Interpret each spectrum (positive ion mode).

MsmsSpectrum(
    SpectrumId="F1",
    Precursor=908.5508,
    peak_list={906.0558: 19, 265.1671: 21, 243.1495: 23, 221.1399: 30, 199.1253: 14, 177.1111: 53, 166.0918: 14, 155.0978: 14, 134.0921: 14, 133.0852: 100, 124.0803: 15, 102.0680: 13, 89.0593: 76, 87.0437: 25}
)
Small ions: 133.0852 C6H13O3+, 89.0593 C4H9O2+, 87.0437 C4H7O2+. Commonly read as 133.0852 (polyethylene glycol unit), 89.0593 (polyethylene glycol unit), though other structures fit. Eluted at 274 s.

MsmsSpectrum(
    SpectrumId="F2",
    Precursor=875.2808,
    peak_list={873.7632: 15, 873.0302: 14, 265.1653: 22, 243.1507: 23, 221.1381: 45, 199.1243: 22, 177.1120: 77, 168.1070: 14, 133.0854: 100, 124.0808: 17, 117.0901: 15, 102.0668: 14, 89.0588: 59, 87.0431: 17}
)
Small ions: 133.0854 C6H13O3+, 117.0901 C6H13O2+, 89.0588 C4H9O2+. Commonly read as 133.0854 (polyethylene glycol unit), 89.0588 (polyethylene glycol unit), though other structures fit. Eluted at 272 s.

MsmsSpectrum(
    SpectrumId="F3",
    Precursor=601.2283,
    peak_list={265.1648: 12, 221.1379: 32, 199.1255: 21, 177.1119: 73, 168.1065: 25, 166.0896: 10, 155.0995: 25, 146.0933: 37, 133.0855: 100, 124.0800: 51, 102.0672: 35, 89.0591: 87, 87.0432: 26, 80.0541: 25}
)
Small ions: 133.0855 C6H13O3+, 89.0591 C4H9O2+, 87.0432 C4H7O2+. Commonly read as 133.0855 (polyethylene glycol unit), 89.0591 (polyethylene glycol unit), though other structures fit. Eluted at 278 s.

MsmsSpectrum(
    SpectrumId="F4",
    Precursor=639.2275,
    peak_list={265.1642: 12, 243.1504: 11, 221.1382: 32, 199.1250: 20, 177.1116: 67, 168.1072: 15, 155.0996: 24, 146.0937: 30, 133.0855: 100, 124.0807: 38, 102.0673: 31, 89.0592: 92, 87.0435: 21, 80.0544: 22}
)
Small ions: 133.0855 C6H13O3+, 89.0592 C4H9O2+, 87.0435 C4H7O2+. Commonly read as 133.0855 (polyethylene glycol unit), 89.0592 (polyethylene glycol unit), though other structures fit. Eluted at 276 s.

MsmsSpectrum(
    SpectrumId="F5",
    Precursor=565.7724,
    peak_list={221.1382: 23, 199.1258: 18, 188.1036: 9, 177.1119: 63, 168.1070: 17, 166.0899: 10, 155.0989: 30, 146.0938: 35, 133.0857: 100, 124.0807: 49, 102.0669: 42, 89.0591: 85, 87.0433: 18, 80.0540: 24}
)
Small ions: 133.0857 C6H13O3+, 89.0591 C4H9O2+, 87.0433 C4H7O2+. Commonly read as 133.0857 (polyethylene glycol unit), 89.0591 (polyethylene glycol unit), though other structures fit. Eluted at 276 s.

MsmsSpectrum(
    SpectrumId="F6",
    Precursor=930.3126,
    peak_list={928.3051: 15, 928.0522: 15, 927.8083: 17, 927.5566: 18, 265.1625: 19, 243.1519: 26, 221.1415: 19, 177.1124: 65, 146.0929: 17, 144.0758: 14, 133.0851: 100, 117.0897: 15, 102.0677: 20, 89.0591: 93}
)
Small ions: 144.0758 C5H10N3O2+, 133.0851 C6H13O3+, 89.0591 C4H9O2+. Commonly read as 133.0851 (polyethylene glycol unit), 89.0591 (polyethylene glycol unit), though other structures fit. Eluted at 274 s.

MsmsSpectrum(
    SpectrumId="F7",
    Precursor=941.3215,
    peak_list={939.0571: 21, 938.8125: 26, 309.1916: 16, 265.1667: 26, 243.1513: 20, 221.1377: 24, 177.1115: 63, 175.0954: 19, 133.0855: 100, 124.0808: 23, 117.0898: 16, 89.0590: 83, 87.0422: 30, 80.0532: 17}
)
Small ions: 133.0855 C6H13O3+, 89.0590 C4H9O2+. Commonly read as 133.0855 (polyethylene glycol unit), 89.0590 (polyethylene glycol unit), though other structures fit. Eluted at 275 s.

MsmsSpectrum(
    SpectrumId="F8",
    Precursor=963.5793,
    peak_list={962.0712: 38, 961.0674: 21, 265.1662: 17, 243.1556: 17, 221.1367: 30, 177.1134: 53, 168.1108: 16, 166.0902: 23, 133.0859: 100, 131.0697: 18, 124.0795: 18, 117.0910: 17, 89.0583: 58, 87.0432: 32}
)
Small ions: 133.0859 C6H13O3+, 131.0697 C6H11O3+, 117.0910 C6H13O2+, 87.0432 C4H7O2+. Commonly read as 133.0859 (polyethylene glycol unit), though other structures fit. Eluted at 275 s.

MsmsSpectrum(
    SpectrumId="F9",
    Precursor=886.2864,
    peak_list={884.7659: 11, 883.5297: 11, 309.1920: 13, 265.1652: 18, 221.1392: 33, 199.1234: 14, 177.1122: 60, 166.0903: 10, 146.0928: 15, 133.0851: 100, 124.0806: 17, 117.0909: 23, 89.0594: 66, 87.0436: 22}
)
Small ions: 133.0851 C6H13O3+, 117.0909 C6H13O2+, 89.0594 C4H9O2+, 87.0436 C4H7O2+. Commonly read as 133.0851 (polyethylene glycol unit), 89.0594 (polyethylene glycol unit), though other structures fit. Eluted at 272 s.

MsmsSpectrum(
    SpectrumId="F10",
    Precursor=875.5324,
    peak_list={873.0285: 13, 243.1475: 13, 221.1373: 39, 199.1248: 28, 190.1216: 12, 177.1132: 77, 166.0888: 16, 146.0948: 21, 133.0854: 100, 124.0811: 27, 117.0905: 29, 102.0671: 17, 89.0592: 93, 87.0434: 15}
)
Small ions: 133.0854 C6H13O3+, 117.0905 C6H13O2+, 89.0592 C4H9O2+, 87.0434 C4H7O2+. Commonly read as 133.0854 (polyethylene glycol unit), 89.0592 (polyethylene glycol unit), though other structures fit. Eluted at 273 s.

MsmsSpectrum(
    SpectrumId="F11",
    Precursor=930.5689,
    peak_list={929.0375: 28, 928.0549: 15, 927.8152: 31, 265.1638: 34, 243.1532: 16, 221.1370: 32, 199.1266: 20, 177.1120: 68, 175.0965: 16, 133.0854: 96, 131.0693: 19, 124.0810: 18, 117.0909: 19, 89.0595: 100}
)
Small ions: 133.0854 C6H13O3+, 131.0693 C6H11O3+, 117.0909 C6H13O2+, 89.0595 C4H9O2+. Commonly read as 133.0854 (polyethylene glycol unit), 89.0595 (polyethylene glycol unit), though other structures fit. Eluted at 275 s.

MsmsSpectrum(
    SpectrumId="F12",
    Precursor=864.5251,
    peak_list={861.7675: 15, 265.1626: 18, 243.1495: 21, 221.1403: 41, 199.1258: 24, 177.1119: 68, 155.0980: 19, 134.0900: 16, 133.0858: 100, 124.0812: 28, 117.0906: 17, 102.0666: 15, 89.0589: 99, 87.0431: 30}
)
Small ions: 133.0858 C6H13O3+, 117.0906 C6H13O2+, 89.0589 C4H9O2+, 87.0431 C4H7O2+. Commonly read as 133.0858 (polyethylene glycol unit), 89.0589 (polyethylene glycol unit), though other structures fit. Eluted at 272 s.

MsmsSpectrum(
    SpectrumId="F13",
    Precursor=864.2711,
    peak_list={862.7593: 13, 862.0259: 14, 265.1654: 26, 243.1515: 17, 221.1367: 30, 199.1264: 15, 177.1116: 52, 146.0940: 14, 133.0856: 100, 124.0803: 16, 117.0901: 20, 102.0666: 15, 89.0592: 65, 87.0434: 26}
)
Small ions: 133.0856 C6H13O3+, 117.0901 C6H13O2+, 89.0592 C4H9O2+, 87.0434 C4H7O2+. Commonly read as 133.0856 (polyethylene glycol unit), 89.0592 (polyethylene glycol unit), though other structures fit. Eluted at 271 s.

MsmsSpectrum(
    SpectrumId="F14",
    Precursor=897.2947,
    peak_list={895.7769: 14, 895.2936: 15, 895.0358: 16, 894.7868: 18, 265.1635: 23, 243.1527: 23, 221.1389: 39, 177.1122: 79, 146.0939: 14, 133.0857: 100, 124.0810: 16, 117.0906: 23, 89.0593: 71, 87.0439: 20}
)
Small ions: 133.0857 C6H13O3+, 117.0906 C6H13O2+, 89.0593 C4H9O2+, 87.0439 C4H7O2+. Commonly read as 133.0857 (polyethylene glycol unit), 89.0593 (polyethylene glycol unit), though other structures fit. Eluted at 273 s.

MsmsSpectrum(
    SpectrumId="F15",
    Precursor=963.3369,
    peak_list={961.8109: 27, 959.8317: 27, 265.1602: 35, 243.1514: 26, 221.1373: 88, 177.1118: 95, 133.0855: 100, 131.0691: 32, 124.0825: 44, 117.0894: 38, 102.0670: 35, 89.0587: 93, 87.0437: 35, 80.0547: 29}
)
Small ions: 133.0855 C6H13O3+, 87.0437 C4H7O2+. Commonly read as 133.0855 (polyethylene glycol unit), though other structures fit. Eluted at 276 s.

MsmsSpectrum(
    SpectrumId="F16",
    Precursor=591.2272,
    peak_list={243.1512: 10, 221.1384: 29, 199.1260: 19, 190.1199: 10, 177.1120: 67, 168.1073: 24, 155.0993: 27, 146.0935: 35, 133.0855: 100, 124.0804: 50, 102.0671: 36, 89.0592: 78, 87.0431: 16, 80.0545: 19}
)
Small ions: 133.0855 C6H13O3+, 89.0592 C4H9O2+. Commonly read as 133.0855 (polyethylene glycol unit), 89.0592 (polyethylene glycol unit), though other structures fit. Eluted at 277 s.

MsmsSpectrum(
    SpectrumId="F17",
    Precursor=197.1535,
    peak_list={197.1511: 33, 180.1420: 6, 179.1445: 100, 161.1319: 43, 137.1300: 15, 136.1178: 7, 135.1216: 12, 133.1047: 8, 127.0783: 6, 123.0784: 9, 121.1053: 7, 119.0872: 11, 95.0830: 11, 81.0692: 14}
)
The ion is C12H21O2+. Another ion of the same compound would help confirm this. Eluted at 284 s.

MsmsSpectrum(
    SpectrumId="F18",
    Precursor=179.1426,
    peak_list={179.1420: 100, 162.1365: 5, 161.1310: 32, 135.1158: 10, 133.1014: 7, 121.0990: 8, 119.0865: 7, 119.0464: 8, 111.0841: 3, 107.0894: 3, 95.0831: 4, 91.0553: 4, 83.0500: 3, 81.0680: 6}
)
The ion is C12H19O+. A better scan would help confirm this. Eluted at 284 s.
Ranked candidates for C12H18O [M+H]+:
- 2-(cyclohexen-1-yl)cyclohexan-1-one, O=C1CCCCC1C1=CCCCC1, p=0.09
- Geijerone, C=CC1(C)CCC(=O)CC1C(=C)C, p=0.05
- 11-methylidene-12-oxatricyclo[5.3.2.01,6]dodecane, C=C1OC2CCCC13CCCCC23, p=0.03
- 11-methyl-7-oxatetracyclo[6.3.1.01,6.04,11]dodecane, CC12CCC3CC14CCC2CC4O3, p=0.03
- other, p=0.80
Assigned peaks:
- m/z 133.1014 C10H13+
- m/z 135.1158 C10H15+
- m/z 161.1310 C12H17+
- m/z 179.1420 C12H19O+ (precursor)

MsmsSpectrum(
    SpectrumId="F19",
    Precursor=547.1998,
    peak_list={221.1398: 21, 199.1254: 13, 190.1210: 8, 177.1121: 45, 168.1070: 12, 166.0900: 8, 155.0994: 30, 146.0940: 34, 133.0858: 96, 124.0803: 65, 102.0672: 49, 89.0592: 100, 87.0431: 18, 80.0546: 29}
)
Small ions: 133.0858 C6H13O3+, 89.0592 C4H9O2+. Commonly read as 133.0858 (polyethylene glycol unit), 89.0592 (polyethylene glycol unit), though other structures fit. Eluted at 276 s.

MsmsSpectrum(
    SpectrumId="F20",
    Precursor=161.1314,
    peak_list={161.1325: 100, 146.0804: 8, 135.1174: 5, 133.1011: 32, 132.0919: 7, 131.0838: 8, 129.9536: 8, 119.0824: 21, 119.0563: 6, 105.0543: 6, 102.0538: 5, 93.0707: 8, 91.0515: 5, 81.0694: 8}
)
Small ions: 133.1011 C10H13+, 81.0694 C6H9+. Eluted at 284 s.

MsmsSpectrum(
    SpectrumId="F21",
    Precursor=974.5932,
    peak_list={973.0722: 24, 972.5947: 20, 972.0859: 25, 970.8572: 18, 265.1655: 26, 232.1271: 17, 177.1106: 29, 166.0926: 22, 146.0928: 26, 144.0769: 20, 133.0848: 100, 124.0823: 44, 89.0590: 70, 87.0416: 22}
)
Small ions: 89.0590 C4H9O2+. Commonly read as 89.0590 (polyethylene glycol unit), though other structures fit. Eluted at 276 s.

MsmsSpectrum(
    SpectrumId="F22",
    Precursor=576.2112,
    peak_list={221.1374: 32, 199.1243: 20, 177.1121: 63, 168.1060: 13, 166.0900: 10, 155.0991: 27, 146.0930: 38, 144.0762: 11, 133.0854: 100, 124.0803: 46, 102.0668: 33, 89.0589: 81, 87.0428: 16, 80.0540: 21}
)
Small ions: 144.0762 C5H10N3O2+, 133.0854 C6H13O3+, 89.0589 C4H9O2+. Commonly read as 133.0854 (polyethylene glycol unit), 89.0589 (polyethylene glycol unit), though other structures fit. Eluted at 278 s.

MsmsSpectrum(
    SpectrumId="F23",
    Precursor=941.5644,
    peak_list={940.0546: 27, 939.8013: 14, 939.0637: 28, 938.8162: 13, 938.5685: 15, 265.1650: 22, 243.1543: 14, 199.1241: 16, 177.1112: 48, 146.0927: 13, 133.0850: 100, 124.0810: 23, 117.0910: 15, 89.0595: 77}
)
Small ions: 133.0850 C6H13O3+, 117.0910 C6H13O2+, 89.0595 C4H9O2+. Commonly read as 133.0850 (polyethylene glycol unit), 89.0595 (polyethylene glycol unit), though other structures fit. Eluted at 274 s.

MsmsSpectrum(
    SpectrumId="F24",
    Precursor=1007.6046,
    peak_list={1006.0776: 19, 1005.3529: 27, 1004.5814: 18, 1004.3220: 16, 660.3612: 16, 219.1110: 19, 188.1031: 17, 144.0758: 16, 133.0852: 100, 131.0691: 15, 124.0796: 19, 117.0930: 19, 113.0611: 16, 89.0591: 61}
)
Small ions: 144.0758 C5H10N3O2+, 133.0852 C6H13O3+, 89.0591 C4H9O2+. Commonly read as 133.0852 (polyethylene glycol unit), 89.0591 (polyethylene glycol unit), though other structures fit. Eluted at 277 s.

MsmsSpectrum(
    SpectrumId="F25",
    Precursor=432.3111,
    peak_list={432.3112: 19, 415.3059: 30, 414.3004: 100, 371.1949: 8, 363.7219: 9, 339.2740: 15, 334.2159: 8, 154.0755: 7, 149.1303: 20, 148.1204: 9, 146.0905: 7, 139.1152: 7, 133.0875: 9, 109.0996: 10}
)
The ion is C26H42NO4+. Eluted at 279 s.

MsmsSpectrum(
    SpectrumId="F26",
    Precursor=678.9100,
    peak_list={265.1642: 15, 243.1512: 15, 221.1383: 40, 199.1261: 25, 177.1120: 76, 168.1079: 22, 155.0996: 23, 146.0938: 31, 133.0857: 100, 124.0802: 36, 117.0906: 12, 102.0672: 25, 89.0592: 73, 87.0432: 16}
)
Small ions: 133.0857 C6H13O3+, 117.0906 C6H13O2+, 89.0592 C4H9O2+, 87.0432 C4H7O2+. Commonly read as 133.0857 (polyethylene glycol unit), 89.0592 (polyethylene glycol unit), though other structures fit. Eluted at 277 s.

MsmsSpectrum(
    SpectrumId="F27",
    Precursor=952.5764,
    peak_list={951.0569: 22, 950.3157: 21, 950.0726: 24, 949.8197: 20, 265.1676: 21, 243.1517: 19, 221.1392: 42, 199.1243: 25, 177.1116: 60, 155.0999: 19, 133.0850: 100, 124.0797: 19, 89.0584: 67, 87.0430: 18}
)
Small ions: 133.0850 C6H13O3+. Commonly read as 133.0850 (polyethylene glycol unit), though other structures fit. Eluted at 275 s.

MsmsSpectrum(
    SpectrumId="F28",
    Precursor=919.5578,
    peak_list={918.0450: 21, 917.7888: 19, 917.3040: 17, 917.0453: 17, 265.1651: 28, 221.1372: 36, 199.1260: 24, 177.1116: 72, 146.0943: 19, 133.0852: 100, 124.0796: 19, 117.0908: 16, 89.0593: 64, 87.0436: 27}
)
Small ions: 133.0852 C6H13O3+, 117.0908 C6H13O2+, 89.0593 C4H9O2+, 87.0436 C4H7O2+. Commonly read as 133.0852 (polyethylene glycol unit), 89.0593 (polyethylene glycol unit), though other structures fit. Eluted at 274 s.

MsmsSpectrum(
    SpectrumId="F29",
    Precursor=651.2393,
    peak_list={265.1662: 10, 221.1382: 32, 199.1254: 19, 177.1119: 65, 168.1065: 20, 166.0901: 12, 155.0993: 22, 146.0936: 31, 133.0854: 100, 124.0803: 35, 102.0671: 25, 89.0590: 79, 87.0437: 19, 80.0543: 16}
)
Small ions: 133.0854 C6H13O3+, 89.0590 C4H9O2+, 87.0437 C4H7O2+. Commonly read as 133.0854 (polyethylene glycol unit), 89.0590 (polyethylene glycol unit), though other structures fit. Eluted at 275 s.

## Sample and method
Species: Homo sapiens
Mass spectrometer: maXis impact HD
Method: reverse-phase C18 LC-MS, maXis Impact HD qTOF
Extract: 90% ethanol-water
Material: stool (fecal swab)
Project: American Gut Phase 1 - Metabolomics
Keywords: human, stool, fecal, metabolome
Repository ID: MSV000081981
